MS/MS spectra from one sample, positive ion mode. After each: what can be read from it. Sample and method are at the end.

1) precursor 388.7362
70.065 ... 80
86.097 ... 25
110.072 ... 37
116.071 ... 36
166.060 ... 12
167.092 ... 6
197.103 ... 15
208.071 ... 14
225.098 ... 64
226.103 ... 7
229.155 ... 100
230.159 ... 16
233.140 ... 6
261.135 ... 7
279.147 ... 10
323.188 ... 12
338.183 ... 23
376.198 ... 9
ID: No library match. No confident formula. Small ions: 116.071 C5H10NO2+, 86.097 C5H12N+, 70.065 C4H8N+. It comes off at 285 s.

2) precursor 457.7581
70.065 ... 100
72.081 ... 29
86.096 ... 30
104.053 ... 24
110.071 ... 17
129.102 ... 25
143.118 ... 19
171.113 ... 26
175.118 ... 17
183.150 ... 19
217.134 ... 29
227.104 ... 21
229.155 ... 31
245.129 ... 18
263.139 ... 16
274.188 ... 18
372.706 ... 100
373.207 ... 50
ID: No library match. No confident formula. Small ions: 171.113 C8H15N2O2+, 129.102 C6H13N2O+, 110.071 C5H8N3+, 86.096 C5H12N+, 72.081 C4H10N+, 70.065 C4H8N+. It comes off at 244 s.

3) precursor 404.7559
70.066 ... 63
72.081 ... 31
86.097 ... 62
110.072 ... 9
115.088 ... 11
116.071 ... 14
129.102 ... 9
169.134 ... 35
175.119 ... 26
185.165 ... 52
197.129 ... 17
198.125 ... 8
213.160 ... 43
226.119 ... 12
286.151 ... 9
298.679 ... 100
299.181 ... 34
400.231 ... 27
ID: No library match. No confident formula. Small ions: 169.134 C9H17N2O+, 116.071 C5H10NO2+, 86.097 C5H12N+, 72.081 C4H10N+, 70.066 C4H8N+. It comes off at 151 s.

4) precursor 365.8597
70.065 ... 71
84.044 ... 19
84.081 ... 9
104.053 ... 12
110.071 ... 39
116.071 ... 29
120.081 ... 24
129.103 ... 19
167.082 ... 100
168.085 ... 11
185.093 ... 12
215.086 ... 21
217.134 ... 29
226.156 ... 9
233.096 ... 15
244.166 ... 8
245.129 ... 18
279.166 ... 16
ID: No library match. No confident formula. Small ions: 129.103 C6H13N2O+, 116.071 C5H10NO2+, 84.081 C5H10N+, 84.044 C4H6NO+, 70.065 C4H8N+. It comes off at 263 s.

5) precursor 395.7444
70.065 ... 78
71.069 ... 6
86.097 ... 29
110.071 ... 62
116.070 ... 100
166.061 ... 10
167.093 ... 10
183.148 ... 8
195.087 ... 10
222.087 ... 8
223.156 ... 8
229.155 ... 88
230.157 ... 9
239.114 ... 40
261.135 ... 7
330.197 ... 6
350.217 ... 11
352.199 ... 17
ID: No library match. No confident formula. Small ions: 116.070 C5H10NO2+, 110.071 C5H8N3+, 86.097 C5H12N+, 70.065 C4H8N+. It comes off at 290 s.

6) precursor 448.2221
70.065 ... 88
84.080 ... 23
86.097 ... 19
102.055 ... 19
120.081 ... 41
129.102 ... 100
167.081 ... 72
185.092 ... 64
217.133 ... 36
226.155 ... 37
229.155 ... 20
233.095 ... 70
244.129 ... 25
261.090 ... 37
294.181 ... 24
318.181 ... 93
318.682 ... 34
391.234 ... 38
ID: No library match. Tentative formulas, best first: C26H30N3O4+ 0.29. Small ions: 102.055 C4H8NO2+, 86.097 C5H12N+, 84.080 C5H10N+, 70.065 C4H8N+. It comes off at 320 s.

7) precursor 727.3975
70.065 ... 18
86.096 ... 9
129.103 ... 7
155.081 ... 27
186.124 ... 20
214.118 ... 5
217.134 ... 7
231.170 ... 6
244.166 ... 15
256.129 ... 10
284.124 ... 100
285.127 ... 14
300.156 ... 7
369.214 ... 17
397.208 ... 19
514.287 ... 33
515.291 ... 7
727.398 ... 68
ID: Best ion formula, uncertain: C32H55N8O11+. (p = 0.64). It comes off at 249 s.
Fragment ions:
  727.398 = C32H55N8O11+ (precursor)
  514.287 = C23H40N5O8+
  244.166 = C11H22N3O3+
  231.170 = C11H23N2O3+
  217.134 = C13H17N2O+
  214.118 = C9H16N3O3+
  186.124 = C8H16N3O2+
  155.081 = C7H11N2O2+
  129.103 = C6H13N2O+
  86.096 = C5H12N+
  70.065 = C4H8N+

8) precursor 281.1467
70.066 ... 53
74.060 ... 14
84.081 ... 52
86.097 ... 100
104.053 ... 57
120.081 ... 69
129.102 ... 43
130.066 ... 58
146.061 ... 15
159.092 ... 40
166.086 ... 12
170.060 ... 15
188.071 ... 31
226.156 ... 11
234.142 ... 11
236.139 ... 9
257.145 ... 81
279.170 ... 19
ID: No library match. No confident formula. Small ions: 129.102 C6H13N2O+, 86.097 C5H12N+, 84.081 C5H10N+, 74.060 C3H8NO+, 70.066 C4H8N+. It comes off at 108 s.

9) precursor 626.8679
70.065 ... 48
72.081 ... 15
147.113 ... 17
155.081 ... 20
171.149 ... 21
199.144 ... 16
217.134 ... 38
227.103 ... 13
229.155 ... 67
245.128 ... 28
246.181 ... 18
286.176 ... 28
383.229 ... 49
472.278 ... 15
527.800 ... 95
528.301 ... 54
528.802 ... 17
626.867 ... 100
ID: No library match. No confident formula. Small ions: 171.149 C9H19N2O+, 147.113 C6H15N2O2+, 72.081 C4H10N+, 70.065 C4H8N+. It comes off at 309 s.

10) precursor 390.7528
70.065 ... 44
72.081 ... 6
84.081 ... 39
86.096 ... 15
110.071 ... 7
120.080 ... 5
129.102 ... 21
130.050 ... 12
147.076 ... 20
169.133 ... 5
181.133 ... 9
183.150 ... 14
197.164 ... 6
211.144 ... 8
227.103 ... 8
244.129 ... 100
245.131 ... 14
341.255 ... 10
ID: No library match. No confident formula. Small ions: 147.076 C5H11N2O3+, 130.050 C5H8NO3+, 129.102 C6H13N2O+, 110.071 C5H8N3+, 86.096 C5H12N+, 84.081 C5H10N+, 72.081 C4H10N+, 70.065 C4H8N+. It comes off at 178 s.

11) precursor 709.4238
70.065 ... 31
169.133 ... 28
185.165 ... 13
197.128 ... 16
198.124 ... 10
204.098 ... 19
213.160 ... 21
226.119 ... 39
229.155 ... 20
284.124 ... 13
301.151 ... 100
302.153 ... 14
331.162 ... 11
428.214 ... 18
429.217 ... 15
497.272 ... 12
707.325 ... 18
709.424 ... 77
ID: C33H57N8O9+; most likely C33H56N8O9 as [M+H]+. No structure assigned. (p = 0.83). It comes off at 240 s.
Fragment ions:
  709.424 = C33H57N8O9+ (precursor)
  497.272 = C22H37N6O7+
  428.214 = C18H30N5O7+
  229.155 = C11H21N2O3+
  226.119 = C10H16N3O3+
  213.160 = C11H21N2O2+
  204.098 = C7H14N3O4+
  198.124 = C9H16N3O2+
  197.128 = C10H17N2O2+
  185.165 = C10H21N2O+
  169.133 = C9H17N2O+
  70.065 = C4H8N+

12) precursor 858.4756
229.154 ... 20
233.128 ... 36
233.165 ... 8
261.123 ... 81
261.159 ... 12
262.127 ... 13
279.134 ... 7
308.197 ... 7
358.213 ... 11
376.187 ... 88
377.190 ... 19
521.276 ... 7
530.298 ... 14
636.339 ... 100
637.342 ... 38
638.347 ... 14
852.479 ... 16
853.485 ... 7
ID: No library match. No confident formula. It comes off at 302 s.

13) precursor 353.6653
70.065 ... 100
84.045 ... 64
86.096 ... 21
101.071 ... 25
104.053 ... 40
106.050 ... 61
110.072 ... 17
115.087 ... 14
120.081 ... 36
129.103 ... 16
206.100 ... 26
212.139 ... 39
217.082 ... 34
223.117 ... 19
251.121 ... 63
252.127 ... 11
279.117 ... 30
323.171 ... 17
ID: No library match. No confident formula. Small ions: 129.103 C6H13N2O+, 115.087 C5H11N2O+, 106.050 C3H8NO3+, 101.071 C4H9N2O+, 86.096 C5H12N+, 84.045 C4H6NO+, 70.065 C4H8N+. It comes off at 180 s.

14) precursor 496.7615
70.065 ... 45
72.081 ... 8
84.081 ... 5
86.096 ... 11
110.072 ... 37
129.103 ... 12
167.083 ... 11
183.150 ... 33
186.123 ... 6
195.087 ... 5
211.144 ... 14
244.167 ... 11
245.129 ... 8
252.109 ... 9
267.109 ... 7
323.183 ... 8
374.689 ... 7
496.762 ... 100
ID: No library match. No confident formula. Small ions: 129.103 C6H13N2O+, 86.096 C5H12N+, 84.081 C5H10N+, 72.081 C4H10N+, 70.065 C4H8N+. It comes off at 156 s.

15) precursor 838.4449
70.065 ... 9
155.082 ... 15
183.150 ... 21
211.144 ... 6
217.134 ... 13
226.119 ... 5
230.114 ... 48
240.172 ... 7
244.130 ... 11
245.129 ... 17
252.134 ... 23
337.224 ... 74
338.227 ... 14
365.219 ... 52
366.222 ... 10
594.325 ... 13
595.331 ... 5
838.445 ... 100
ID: C41H60N9O10+; most likely C41H59N9O10 as [M+H]+. No structure assigned. (p = 0.90). It comes off at 259 s.
Possible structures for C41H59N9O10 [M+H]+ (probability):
  CCC(C)C(NC(=O)C1CCCN1C(=O)CNC(=O)C1CCCN1C(=O)C(Cc1ccccc1)NC(=O)C1CCCN1)C(=O)N1CCCC1C(=O)NC(CC(N)=O)C(=O)O, p=43%
  CC(C)CC(NC(=O)C1CCCN1C(=O)CNC(=O)C1CCCN1C(=O)C(Cc1ccccc1)NC(=O)C1CCCN1)C(=O)N1CCCC1C(=O)NC(CC(N)=O)C(=O)O (in silico), p=3%
  other, p=54%
Fragment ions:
  838.445 = C41H60N9O10+ (precursor)
  252.134 = C12H18N3O3+
  245.129 = C14H17N2O2+
  240.172 = C12H22N3O2+
  226.119 = C10H16N3O3+
  217.134 = C13H17N2O+
  211.144 = C11H19N2O2+
  155.082 = C7H11N2O2+
  70.065 = C4H8N+

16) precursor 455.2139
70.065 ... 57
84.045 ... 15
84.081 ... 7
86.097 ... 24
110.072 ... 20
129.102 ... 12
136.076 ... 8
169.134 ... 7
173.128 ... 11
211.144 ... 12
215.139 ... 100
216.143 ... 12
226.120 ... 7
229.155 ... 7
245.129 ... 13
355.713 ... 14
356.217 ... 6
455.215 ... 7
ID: C20H31N4O8+; most likely C20H30N4O8 as [M+H]+. No structure assigned. (p = 0.87). It comes off at 183 s.
Possible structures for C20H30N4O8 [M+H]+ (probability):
  CC(C)C(NC(=O)C1CCCN1C(=O)C(CCC(=O)O)NC(=O)C1CCC(=O)N1)C(=O)O (in silico), p=20%
  other, p=80%
Fragment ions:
  455.215 = C20H31N4O8+ (precursor)
  356.217 = C17H30N3O5+
  245.129 = C14H17N2O2+
  229.155 = C11H21N2O3+
  226.120 = C10H16N3O3+
  215.139 = C10H19N2O3+
  211.144 = C11H19N2O2+
  173.128 = C8H17N2O2+
  169.134 = C9H17N2O+
  136.076 = C8H10NO+
  129.102 = C6H13N2O+
  110.072 = C5H8N3+
  86.097 = C5H12N+
  84.081 = C5H10N+
  84.045 = C4H6NO+
  70.065 = C4H8N+

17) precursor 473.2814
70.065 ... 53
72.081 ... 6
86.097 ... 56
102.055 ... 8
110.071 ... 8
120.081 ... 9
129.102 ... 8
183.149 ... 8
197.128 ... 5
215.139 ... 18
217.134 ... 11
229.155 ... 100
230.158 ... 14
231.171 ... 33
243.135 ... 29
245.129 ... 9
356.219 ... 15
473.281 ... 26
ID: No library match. No confident formula. Small ions: 110.071 C5H8N3+, 102.055 C4H8NO2+, 86.097 C5H12N+, 72.081 C4H10N+, 70.065 C4H8N+. It comes off at 253 s.

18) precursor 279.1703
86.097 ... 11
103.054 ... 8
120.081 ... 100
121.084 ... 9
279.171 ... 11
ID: Tentatively H-Phe-Leu-OH, CC(C)CC(NC(=O)C(N)Cc1ccccc1)C(=O)O or a related isomer (C15H22N2O3, [M+H]+). (p = 0.55). It comes off at 149 s.
Fragment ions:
  279.171 = C15H23N2O3+ (precursor)
  103.054 = C8H7+
  86.097 = C5H12N+

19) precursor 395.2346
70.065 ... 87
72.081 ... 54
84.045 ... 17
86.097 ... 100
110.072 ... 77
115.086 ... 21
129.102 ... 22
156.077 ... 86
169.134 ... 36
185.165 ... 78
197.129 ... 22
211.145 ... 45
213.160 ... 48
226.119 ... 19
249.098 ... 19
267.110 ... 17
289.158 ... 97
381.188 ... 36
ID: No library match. No confident formula. Small ions: 169.134 C9H17N2O+, 156.077 C6H10N3O2+, 129.102 C6H13N2O+, 115.086 C5H11N2O+, 86.097 C5H12N+, 84.045 C4H6NO+, 72.081 C4H10N+, 70.065 C4H8N+. It comes off at 151 s.

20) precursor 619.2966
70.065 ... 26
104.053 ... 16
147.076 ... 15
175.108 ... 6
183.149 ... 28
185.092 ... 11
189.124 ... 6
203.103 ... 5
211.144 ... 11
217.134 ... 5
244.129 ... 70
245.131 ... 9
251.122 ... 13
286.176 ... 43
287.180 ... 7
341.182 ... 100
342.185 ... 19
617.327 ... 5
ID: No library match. No confident formula. Small ions: 147.076 C5H11N2O3+, 70.065 C4H8N+. It comes off at 216 s.

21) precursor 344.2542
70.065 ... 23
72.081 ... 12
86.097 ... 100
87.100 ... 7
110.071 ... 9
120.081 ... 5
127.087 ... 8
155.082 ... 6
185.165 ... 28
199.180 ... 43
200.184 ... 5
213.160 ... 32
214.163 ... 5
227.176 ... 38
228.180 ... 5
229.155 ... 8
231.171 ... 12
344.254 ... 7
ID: Tentatively Leu-Ile-Val, CCC(C)C(NC(=O)C(N)CC(C)C)C(=O)NC(C(=O)O)C(C)C or a related isomer (C17H33N3O4, [M+H]+). (p = 0.51). It comes off at 188 s.
Fragment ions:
  344.254 = C17H34N3O4+ (precursor)
  231.171 = C11H23N2O3+
  229.155 = C11H21N2O3+
  227.176 = C12H23N2O2+
  213.160 = C11H21N2O2+
  199.180 = C11H23N2O+
  185.165 = C10H21N2O+
  155.082 = C7H11N2O2+
  127.087 = C6H11N2O+
  110.071 = C5H8N3+
  86.097 = C5H12N+
  72.081 = C4H10N+
  70.065 = C4H8N+

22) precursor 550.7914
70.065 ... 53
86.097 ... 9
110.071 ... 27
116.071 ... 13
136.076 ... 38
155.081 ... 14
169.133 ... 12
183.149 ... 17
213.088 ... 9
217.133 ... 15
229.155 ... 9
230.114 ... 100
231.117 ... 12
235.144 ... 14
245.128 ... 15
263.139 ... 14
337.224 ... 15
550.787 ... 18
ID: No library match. No confident formula. Small ions: 116.071 C5H10NO2+, 110.071 C5H8N3+, 86.097 C5H12N+, 70.065 C4H8N+. It comes off at 307 s.

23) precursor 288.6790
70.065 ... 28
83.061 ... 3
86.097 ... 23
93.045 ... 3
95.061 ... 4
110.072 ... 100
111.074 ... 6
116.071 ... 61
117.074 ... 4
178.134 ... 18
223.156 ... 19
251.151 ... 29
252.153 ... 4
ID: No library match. No confident formula. Small ions: 86.097 C5H12N+, 70.065 C4H8N+. It comes off at 123 s.

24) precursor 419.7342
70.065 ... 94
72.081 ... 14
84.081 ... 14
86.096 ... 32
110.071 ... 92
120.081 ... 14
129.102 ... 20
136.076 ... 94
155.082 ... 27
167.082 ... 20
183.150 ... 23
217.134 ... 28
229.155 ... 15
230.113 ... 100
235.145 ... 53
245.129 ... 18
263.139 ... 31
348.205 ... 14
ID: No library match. No confident formula. Small ions: 136.076 C8H10NO+, 110.071 C5H8N3+, 86.096 C5H12N+, 84.081 C5H10N+, 72.081 C4H10N+, 70.065 C4H8N+. It comes off at 247 s.

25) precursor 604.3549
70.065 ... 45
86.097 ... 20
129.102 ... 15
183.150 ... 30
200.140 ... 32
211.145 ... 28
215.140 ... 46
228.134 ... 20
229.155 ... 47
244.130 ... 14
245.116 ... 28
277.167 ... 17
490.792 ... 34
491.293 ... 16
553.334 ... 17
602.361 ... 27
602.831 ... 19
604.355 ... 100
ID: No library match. No confident formula. Small ions: 86.097 C5H12N+, 70.065 C4H8N+. It comes off at 247 s.

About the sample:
Instrument: impact
Run type: medium control
Treatment: untreated control
Medium: LB
Title: Burkholderia trimethoprim LB
Repository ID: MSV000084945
